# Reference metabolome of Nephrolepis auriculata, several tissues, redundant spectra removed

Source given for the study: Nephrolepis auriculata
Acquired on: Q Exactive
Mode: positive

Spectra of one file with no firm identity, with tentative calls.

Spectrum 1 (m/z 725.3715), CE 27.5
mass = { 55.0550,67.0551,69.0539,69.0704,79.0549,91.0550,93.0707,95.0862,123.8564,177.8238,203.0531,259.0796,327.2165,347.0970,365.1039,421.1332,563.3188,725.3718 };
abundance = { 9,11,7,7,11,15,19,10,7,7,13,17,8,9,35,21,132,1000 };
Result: Losses from the precursor: C6H10O5 to 563.3188. Low-mass fragments fit 95.0862 C7H11+, 79.0549 C6H7+, 69.0704 C5H9+. Formula: undetermined. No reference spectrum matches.

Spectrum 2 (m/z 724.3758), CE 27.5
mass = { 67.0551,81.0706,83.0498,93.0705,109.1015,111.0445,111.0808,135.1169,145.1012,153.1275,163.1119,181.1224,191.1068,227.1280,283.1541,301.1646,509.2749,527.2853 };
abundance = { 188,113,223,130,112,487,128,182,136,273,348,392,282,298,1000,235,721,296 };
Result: Low-mass fragments fit 163.1119 C11H15O+, 153.1275 C10H17O+, 145.1012 C11H13+, 135.1169 C10H15+, 111.0808 C7H11O+, 111.0445 C6H7O2+, 109.1015 C8H13+, 93.0705 C7H9+, 83.0498 C5H7O+, 81.0706 C6H9+. Formula: undetermined. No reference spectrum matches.

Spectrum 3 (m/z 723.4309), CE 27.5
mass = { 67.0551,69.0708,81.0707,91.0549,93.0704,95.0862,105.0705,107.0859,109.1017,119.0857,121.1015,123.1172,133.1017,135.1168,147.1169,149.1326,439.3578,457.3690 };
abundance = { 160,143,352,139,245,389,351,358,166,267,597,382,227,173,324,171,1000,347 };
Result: C39H63O12+; most likely C39H62O12 as [M+H]+. No structure assigned. (p = 0.82).
Peak assignments: 67.0551 C5H7+; 69.0708 C5H9+; 81.0707 C6H9+; 91.0549 C7H7+; 93.0704 C7H9+; 95.0862 C7H11+; 105.0705 C8H9+; 107.0859 C8H11+; 109.1017 C8H13+; 119.0857 C9H11+; 121.1015 C9H13+; 123.1172 C9H15+; 133.1017 C10H13+; 135.1168 C10H15+; 147.1169 C11H15+; 149.1326 C11H17+; 439.3578 C30H47O2+; 457.3690 C30H49O3+
